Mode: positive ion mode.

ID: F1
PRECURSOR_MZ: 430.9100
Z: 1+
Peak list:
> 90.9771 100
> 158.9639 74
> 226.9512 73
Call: Reads as inorganic or metal-containing ion. tR 462 s.

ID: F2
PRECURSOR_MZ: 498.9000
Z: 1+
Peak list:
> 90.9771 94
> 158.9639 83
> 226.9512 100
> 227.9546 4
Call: Probably not a sample metabolite as such: salt cluster ion, C7H3O10F6Na6+. tR 462 s.

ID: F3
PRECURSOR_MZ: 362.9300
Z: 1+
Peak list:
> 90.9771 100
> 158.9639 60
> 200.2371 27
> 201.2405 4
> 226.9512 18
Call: Probably not a sample metabolite as such: salt cluster ion, C2H9O10SNa6+. tR 463 s.

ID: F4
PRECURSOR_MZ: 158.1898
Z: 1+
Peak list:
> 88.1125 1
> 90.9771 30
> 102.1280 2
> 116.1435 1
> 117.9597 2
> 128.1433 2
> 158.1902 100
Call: Low-mass fragments fit 128.1433 C8H18N+, 102.1280 C6H16N+. tR 463 s.

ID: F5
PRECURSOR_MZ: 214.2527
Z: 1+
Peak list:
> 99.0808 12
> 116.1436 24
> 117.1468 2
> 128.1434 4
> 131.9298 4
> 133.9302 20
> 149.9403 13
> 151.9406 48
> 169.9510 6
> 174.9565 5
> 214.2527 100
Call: Likely formula C14H31N ([M+H]+, ion C14H32N+). tR 464 s.

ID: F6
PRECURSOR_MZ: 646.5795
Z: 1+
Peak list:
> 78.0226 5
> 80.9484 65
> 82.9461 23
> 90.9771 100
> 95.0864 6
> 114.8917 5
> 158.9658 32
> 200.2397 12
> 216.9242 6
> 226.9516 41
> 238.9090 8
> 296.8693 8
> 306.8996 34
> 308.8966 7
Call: Reads as inorganic or metal-containing ion. tR 464 s.

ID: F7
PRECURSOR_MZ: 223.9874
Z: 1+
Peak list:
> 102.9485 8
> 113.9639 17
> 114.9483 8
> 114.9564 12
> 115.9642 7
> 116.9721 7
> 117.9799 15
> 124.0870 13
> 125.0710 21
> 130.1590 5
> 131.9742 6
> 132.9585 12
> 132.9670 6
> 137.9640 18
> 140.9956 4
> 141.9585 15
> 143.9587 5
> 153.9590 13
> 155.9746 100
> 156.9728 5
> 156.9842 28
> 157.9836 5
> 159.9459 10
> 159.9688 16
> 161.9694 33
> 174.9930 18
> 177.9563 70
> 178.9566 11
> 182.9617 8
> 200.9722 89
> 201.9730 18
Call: Reads as inorganic or metal-containing ion. tR 464 s.

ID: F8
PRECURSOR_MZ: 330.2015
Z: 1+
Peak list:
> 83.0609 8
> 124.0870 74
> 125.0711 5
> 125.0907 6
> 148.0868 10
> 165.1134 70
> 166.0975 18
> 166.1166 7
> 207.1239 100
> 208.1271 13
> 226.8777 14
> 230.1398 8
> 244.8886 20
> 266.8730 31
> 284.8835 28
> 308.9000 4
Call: Low-mass fragments fit 166.0975 C8H12N3O+, 148.0868 C8H10N3+, 83.0609 C4H7N2+. Formula candidates: C15H28N3O5+ (53% of fragment height). tR 464 s.

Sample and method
Source given for the study: Homo sapiens
MS platform: Q Exactive
Preparation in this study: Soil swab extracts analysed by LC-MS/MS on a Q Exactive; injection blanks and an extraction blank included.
Run details: time: 6 days since placement; treatment: corpse decomposition; health: post rupture; material: soil beneath corpse left hip; setting: pine forest
Title: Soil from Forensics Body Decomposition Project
Keywords: Corpse, Swab, Decomposition
Accession: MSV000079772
